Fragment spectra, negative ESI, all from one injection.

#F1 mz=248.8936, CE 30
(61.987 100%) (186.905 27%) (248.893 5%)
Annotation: Likely inorganic or metal-containing ion. Elutes at 125 s.

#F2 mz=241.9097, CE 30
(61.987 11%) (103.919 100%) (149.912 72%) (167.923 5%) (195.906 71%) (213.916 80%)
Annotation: Likely inorganic or metal-containing ion. The spectrum may be mixed. Elutes at 157 s.

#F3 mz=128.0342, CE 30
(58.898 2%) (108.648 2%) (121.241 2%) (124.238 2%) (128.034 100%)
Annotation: Tentative composition C5H6NO3-. This scan alone may not settle the call. Elutes at 152 s.

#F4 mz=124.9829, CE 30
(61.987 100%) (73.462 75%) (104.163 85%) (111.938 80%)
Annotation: Likely inorganic or metal-containing ion. This scan alone may not settle the call. Elutes at 155 s.

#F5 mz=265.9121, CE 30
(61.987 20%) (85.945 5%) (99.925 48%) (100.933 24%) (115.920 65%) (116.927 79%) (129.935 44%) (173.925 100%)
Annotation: Likely inorganic or metal-containing ion. Elutes at 158 s.

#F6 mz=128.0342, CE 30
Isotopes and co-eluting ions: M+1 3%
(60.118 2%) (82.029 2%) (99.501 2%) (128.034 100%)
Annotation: The ion is C5H6NO3-. This scan alone may not settle the call. Elutes at 122 s.

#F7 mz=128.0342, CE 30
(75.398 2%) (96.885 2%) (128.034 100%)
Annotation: The ion is C5H6NO3-. This scan alone may not settle the call. Elutes at 156 s.

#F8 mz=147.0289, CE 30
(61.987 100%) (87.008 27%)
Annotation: Tentative composition C5H7O5-. Some main peaks are unassigned, so the spectrum may be mixed. The spectrum may be mixed. Elutes at 133 s.

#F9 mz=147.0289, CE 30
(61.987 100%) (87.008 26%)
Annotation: Tentative composition C5H7O5-. This scan alone may not settle the call. Some main peaks are unassigned, so the spectrum may be mixed. The spectrum may be mixed. Elutes at 136 s.

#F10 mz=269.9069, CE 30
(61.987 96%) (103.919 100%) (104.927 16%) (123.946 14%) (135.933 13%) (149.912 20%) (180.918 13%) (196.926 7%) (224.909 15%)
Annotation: Likely inorganic or metal-containing ion. Elutes at 155 s.

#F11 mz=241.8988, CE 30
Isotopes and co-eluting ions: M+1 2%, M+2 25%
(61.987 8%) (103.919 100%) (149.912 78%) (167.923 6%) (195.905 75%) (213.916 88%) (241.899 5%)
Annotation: Likely inorganic or metal-containing ion. Elutes at 124 s.

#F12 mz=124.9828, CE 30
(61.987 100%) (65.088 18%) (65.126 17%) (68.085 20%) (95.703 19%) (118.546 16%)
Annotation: Likely inorganic or metal-containing ion. This scan alone may not settle the call. Elutes at 158 s.

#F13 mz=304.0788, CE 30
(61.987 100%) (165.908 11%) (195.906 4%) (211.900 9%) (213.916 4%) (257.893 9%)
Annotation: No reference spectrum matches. Ranked ion formulas (unconfirmed): C10H14N3O8- 0.22. Elutes at 141 s.

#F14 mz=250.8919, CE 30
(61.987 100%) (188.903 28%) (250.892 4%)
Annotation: Likely inorganic or metal-containing ion. Elutes at 126 s.

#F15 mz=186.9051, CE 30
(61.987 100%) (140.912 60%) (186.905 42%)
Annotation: Likely inorganic or metal-containing ion. Elutes at 136 s.

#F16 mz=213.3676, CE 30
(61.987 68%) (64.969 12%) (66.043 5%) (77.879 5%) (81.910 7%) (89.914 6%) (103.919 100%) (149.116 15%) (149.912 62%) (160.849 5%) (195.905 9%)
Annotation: Likely inorganic or metal-containing ion. Elutes at 153 s.

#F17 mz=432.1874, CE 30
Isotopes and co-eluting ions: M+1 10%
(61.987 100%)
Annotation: Tentative composition C19H30NO10-. This scan alone may not settle the call. Elutes at 138 s.

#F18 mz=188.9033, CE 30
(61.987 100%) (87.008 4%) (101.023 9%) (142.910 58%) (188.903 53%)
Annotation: Likely inorganic or metal-containing ion. Elutes at 133 s.

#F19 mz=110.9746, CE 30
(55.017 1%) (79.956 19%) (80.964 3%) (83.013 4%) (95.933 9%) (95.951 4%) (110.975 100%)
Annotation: Likely inorganic or metal-containing ion. Elutes at 115 s.

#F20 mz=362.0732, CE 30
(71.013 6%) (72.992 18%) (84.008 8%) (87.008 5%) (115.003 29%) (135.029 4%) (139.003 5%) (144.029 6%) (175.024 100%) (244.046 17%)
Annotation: Tentative composition C13H16NO11-. Elutes at 156 s.
Annotated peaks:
- 71.013 = C3H3O2-
- 72.992 = C2HO3-
- 84.008 = C3H2NO2-
- 87.008 = C3H3O3-
- 115.003 = C4H3O4-
- 135.029 = C4H7O5-
- 144.029 = C5H6NO4-
- 175.024 = C6H7O6-

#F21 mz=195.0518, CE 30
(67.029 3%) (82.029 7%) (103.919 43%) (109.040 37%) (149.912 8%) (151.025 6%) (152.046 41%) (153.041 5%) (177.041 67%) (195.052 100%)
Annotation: Tentative composition C7H7N4O3-. Elutes at 154 s.
Annotated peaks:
- 67.029 = C3H3N2-
- 82.029 = C4H4NO-
- 109.040 = C5H5N2O- loss of C2H2N2O2
- 151.025 = C5H3N4O2- loss of C2H4O
- 152.046 = C6H6N3O2- loss of HNCO
- 153.041 = C5H5N4O2- loss of C2H2O
- 177.041 = C7H5N4O2- loss of H2O
- 195.052 = C7H7N4O3- (precursor)
Chance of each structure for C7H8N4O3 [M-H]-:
- 15% CC(=O)C=Nc1c(N)[nH]c(=O)[nH]c1=O (in silico)
- 85% something else

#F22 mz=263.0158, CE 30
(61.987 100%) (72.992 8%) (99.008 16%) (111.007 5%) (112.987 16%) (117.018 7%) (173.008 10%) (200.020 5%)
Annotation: Tentative composition C7H7N2O9-. Elutes at 149 s.
Annotated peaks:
- 72.992 = C2HO3-
- 99.008 = C4H3O3-
- 111.007 = C5H3O3-
- 112.987 = C4HO4-
- 117.018 = C4H5O4-
- 173.008 = C6H5O6- loss of CH2N2O3

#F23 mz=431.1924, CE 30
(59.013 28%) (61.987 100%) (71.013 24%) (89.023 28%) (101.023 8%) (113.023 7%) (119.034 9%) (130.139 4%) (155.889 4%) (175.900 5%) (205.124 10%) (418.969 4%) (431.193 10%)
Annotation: The ion is C20H31O10-. Some main peaks are unassigned, so the spectrum may be mixed. Elutes at 130 s.

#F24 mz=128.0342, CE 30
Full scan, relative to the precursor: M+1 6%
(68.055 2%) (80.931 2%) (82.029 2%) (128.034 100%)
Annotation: The ion is C5H6NO3-. This scan alone may not settle the call. Elutes at 116 s.

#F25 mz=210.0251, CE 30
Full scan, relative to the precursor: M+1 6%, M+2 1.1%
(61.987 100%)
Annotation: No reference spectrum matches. Ranked ion formulas (unconfirmed): C5H8NO8- 0.78. Elutes at 117 s.

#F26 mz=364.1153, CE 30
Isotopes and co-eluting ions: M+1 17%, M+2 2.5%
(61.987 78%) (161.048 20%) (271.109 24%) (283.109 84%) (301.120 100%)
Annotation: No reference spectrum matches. Ranked ion formulas (unconfirmed): C14H23NO8P- 0.50. Elutes at 118 s.

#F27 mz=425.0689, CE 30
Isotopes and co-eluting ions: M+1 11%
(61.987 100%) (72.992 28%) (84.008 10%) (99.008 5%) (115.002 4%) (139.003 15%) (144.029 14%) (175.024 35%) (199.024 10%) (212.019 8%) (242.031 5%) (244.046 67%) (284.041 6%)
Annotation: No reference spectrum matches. Ranked ion formulas (unconfirmed): C12H18N4O11P- 0.21; C14H21N2O9S2- 0.11. Small ions: 84.008 C3H2NO2-, 72.992 C2HO3-. Elutes at 150 s.

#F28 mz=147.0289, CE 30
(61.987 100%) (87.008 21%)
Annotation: Tentative composition C5H7O5-. This scan alone may not settle the call. Some main peaks are unassigned, so the spectrum may be mixed. The spectrum may be mixed. Elutes at 140 s.

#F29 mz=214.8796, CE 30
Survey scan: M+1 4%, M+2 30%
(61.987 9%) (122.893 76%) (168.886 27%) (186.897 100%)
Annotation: Likely inorganic or metal-containing ion. Elutes at 117 s.

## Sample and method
Organism or sample type: Arabidopsis thaliana
MS platform: Thermo Q Exactive HF hybrid Orbitrap
Material: plant tissue
Method: HILIC amide, negative mode
Project: Arabidopsis Nit1 knockout metabolomics
